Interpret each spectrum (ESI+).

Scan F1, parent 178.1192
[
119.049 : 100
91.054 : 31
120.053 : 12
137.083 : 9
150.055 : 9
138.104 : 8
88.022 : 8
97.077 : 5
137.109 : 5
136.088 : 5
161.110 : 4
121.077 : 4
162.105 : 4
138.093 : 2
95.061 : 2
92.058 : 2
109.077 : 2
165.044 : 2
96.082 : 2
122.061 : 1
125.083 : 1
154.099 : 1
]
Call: Unknown. Observed at 388 s.

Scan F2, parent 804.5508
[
146.982 : 100 (C2H5NaO4P+)
621.485 : 45
86.097 : 39 (C5H12N+)
745.475 : 24
736.534 : 21
622.489 : 20
117.091 : 19 (C6H13O2+)
102.069 : 16
81.071 : 14 (C6H9+)
146.096 : 13 (C10H12N+)
95.087 : 13
87.045 : 12 (C4H7O2+)
80.055 : 12
89.061 : 11
623.504 : 10
168.109 : 10
746.498 : 10
737.543 : 6
190.122 : 6 (C12H16NO+)
109.102 : 5 (C8H13+)
133.087 : 5
447.354 : 5
115.076 : 5 (C6H11O2+)
124.082 : 4
212.136 : 4
177.115 : 4
175.135 : 3
97.066 : 3
]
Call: Best ion formula, uncertain: C44H80NNaO8P+. Estimated probability 0.78. Observed at 388 s.

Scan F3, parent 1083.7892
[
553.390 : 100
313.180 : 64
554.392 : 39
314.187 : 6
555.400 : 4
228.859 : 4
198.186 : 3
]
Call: Best ion formula, uncertain: C60H116NaO10S2+. This ion alone may not settle the call. Some main peaks are unassigned, so the spectrum may be mixed. Observed at 397 s.

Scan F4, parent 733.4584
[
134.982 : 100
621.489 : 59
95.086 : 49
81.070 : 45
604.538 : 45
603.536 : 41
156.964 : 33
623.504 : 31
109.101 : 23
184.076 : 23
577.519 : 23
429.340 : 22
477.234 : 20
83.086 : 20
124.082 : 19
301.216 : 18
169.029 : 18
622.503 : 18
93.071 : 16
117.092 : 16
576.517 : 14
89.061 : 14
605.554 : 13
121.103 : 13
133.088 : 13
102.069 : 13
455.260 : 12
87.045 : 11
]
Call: Low-mass fragments fit 109.101 C8H13+, 95.086 C7H11+, 83.086 C6H11+, 81.070 C6H9+. Observed at 400 s.

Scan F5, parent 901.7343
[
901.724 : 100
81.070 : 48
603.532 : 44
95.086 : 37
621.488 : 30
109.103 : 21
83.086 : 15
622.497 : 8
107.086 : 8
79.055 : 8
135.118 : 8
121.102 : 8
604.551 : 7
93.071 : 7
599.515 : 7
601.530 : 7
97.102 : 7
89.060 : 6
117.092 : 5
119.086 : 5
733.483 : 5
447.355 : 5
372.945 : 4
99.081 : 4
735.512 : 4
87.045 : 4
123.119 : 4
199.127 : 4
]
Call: Low-mass fragments fit 99.081 C6H11O+, 95.086 C7H11+, 93.071 C7H9+, 87.045 C4H7O2+, 81.070 C6H9+. Observed at 392 s.

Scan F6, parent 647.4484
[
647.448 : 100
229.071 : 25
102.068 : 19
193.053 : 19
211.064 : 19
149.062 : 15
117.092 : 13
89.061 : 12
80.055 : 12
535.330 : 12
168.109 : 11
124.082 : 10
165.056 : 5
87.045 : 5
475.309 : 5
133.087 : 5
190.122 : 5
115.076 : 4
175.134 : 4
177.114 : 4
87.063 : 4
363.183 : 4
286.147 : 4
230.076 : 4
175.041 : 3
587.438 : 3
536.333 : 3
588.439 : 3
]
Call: Best ion formula, uncertain: C36H64NaO8+. A better scan would help confirm this. Observed at 394 s.

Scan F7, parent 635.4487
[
635.450 : 100 (C35H64NaO8+ precursor)
523.323 : 12 (C27H48NaO8+ (loss of C8H16))
262.253 : 5
524.327 : 5
89.061 : 5
133.088 : 4
411.210 : 3
102.068 : 2
80.055 : 1
117.092 : 1 (C6H13O2+)
618.597 : 1
95.086 : 1 (C7H11+)
217.864 : 1
177.114 : 1
146.096 : 1
124.082 : 1
398.784 : 1
300.069 : 1
162.196 : 1
]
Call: Likely formula C35H64O8 ([M+Na]+, ion C35H64NaO8+). A better scan would help confirm this. Estimated probability 0.72. Observed at 388 s.

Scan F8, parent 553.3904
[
313.180 : 100 (C15H30NaO3S+)
553.390 : 51 (C30H58NaO5S+ precursor)
314.183 : 20
263.198 : 5 (C15H28NaO2+)
315.177 : 4
]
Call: Likely formula C30H58O5S ([M+Na]+, ion C30H58NaO5S+). Estimated probability 0.71. Observed at 396 s.
Possible structures for C30H58O5S [M+Na]+ (probability): Didodecyl 3,3'-sulphinylbispropionate, CCCCCCCCCCCCOC(=O)CC[S+]([O-])CCC(=O)OCCCCCCCCCCCC: 0.37 | not listed: 0.63

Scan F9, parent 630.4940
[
241.071 : 100 (C11H13O6+)
297.133 : 32 (C15H21O6+)
169.050 : 25 (C8H9O4+)
195.068 : 25 (C13H9NO+•)
197.081 : 24 (C10H13O4+)
151.076 : 22 (C9H11O2+)
223.061 : 20 (C11H11O5+)
242.074 : 13
169.086 : 12 (C9H13O3+)
315.142 : 10
259.085 : 9
447.353 : 7
141.057 : 7
239.060 : 6
221.048 : 6
179.073 : 6
298.139 : 5
168.108 : 4
102.068 : 4
167.072 : 3
146.095 : 3
155.072 : 3
349.242 : 3
90.977 : 3
226.954 : 3
152.081 : 2
123.082 : 2
149.061 : 2
]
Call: Best ion formula, uncertain: C35H68NO8+. Estimated probability 0.82. Observed at 391 s.

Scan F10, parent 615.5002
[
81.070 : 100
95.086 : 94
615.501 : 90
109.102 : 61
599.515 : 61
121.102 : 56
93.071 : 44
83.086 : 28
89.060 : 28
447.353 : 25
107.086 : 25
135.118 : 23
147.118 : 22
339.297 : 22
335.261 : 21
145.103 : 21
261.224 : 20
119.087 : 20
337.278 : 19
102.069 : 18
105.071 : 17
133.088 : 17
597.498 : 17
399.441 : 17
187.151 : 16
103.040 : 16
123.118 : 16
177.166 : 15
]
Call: Best ion formula, uncertain: C39H67O5+. Observed at 387 s.

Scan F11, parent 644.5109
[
213.076 : 100 (C10H13O5+)
214.079 : 13
139.075 : 11 (C8H11O2+)
167.070 : 10 (C9H11O3+)
195.065 : 9 (C10H11O4+)
185.081 : 8 (C9H13O4+)
231.087 : 6 (C10H15O6+)
123.081 : 4 (C8H11O+)
169.086 : 3
121.065 : 3
149.060 : 3
177.055 : 3
343.212 : 3
447.347 : 2
325.201 : 2
391.284 : 2
455.338 : 1
151.077 : 1
215.085 : 1
]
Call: Likely formula C36H66O8 ([M+NH4]+, ion C36H70NO8+). Estimated probability 0.78. Observed at 398 s.

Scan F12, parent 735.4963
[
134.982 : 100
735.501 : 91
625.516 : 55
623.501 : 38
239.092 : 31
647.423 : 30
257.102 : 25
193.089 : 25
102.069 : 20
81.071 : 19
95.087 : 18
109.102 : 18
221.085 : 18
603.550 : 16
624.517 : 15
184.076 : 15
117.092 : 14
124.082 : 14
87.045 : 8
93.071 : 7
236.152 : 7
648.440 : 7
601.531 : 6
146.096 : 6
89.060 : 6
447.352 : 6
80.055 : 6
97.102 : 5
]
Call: Low-mass fragments fit 97.102 C7H13+, 89.060 C4H9O2+, 87.045 C4H7O2+. Observed at 393 s.

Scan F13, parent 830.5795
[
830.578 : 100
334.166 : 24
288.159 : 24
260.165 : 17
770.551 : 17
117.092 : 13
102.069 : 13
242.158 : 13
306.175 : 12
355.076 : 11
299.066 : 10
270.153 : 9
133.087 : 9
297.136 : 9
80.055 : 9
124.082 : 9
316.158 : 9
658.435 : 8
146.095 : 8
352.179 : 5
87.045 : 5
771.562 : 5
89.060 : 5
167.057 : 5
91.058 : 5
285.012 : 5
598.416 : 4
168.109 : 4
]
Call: Low-mass fragments fit 167.057 C6H7N4O2+, 89.060 C4H9O2+. Commonly read as 89.060 (polyethylene glycol unit), though other structures fit. Observed at 392 s.

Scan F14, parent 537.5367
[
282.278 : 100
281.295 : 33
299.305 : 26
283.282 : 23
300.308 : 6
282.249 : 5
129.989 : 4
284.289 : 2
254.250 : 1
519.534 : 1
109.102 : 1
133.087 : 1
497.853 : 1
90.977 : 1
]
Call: The ion is C34H69N2O2+. Observed at 392 s.

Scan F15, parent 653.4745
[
653.476 : 100 (C39H66NaO6+ precursor)
317.209 : 45 (C18H30NaO3+)
239.055 : 25 (C11H11O6+)
373.242 : 12
149.062 : 12
318.217 : 9
282.284 : 8
81.071 : 8 (C6H9+)
221.049 : 7
177.057 : 4
636.601 : 4
95.086 : 3 (C7H11+)
447.356 : 3
295.120 : 3
117.092 : 3
317.175 : 3 (C19H25O4+)
87.045 : 3
306.283 : 2
245.907 : 2
313.132 : 2
135.118 : 2
133.087 : 2
362.674 : 2
322.184 : 2
474.775 : 2
220.759 : 2
311.012 : 2
277.990 : 2
]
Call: Best ion formula, uncertain: C39H66NaO6+. Observed at 386 s.

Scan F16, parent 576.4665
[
105.001 : 100 (C3H5O2S+)
85.101 : 14 (C6H13+)
97.101 : 10 (C7H13+)
345.210 : 10
111.117 : 8 (C8H15+)
123.011 : 8 (C3H7O3S+)
531.409 : 7 (C30H59O5S+ (loss of C2H7N))
273.188 : 5 (C15H29O2S+)
83.086 : 4 (C6H11+)
291.199 : 4 (C15H31O3S+)
77.006 : 4 (C2H5OS+)
447.347 : 4
106.004 : 3
532.412 : 3
106.996 : 3
346.213 : 2
95.086 : 2
99.117 : 2
89.007 : 1
81.070 : 1
448.352 : 1
274.192 : 1
125.133 : 1
177.022 : 1
]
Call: Likely formula C32H62O5S ([M+NH4]+, ion C32H66NO5S+). Class: Carboxylic acids and derivatives. Estimated probability 0.81. Observed at 396 s.
Possible structures for C32H62O5S [M+NH4]+ (probability): CCCCCCCCCCCCCCOC(=O)CCS(=O)CCC(=O)OCCCCCCCCCCCC (in silico): 0.19 | not listed: 0.81

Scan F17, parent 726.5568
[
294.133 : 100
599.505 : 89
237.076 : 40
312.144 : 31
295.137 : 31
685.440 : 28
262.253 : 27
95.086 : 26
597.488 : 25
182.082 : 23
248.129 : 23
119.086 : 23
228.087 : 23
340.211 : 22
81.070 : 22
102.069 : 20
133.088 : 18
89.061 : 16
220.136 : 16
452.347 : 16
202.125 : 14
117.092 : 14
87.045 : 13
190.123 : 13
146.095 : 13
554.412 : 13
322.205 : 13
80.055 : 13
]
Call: Low-mass fragments fit 119.086 C9H11+, 95.086 C7H11+, 87.045 C4H7O2+, 81.070 C6H9+. Observed at 395 s.

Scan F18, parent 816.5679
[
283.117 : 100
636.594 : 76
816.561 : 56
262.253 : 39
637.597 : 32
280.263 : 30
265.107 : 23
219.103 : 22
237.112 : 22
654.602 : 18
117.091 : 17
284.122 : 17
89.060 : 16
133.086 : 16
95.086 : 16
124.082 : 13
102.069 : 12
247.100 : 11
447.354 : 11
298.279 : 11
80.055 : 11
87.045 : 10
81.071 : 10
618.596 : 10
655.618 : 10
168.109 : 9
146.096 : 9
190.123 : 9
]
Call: Low-mass fragments fit 146.096 C10H12N+, 133.086 C6H13O3+, 117.091 C6H13O2+, 95.086 C7H11+, 89.060 C4H9O2+. Commonly read as 133.086 (polyethylene glycol unit), 89.060 (polyethylene glycol unit), though other structures fit. Observed at 386 s.

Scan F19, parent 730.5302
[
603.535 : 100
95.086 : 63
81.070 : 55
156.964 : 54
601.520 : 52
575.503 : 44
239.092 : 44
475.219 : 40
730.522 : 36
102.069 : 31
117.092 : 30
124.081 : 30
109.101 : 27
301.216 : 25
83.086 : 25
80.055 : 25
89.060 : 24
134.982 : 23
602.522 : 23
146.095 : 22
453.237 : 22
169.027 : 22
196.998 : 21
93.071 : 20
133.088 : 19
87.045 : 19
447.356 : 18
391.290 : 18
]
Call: Low-mass fragments fit 109.101 C8H13+, 95.086 C7H11+, 89.060 C4H9O2+, 83.086 C6H11+, 81.070 C6H9+. Commonly read as 89.060 (polyethylene glycol unit), though other structures fit. Observed at 397 s.

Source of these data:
Source: Zea mays with Bacillus subtilis
MS platform: Q-Exactive
Preparation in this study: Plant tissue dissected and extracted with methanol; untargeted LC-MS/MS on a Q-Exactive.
Material: corn plant tissue
Treatment: Bacillus subtilis inoculation
Extract: methanol
Data set: Corn-Bacillus Interaction V
Accession: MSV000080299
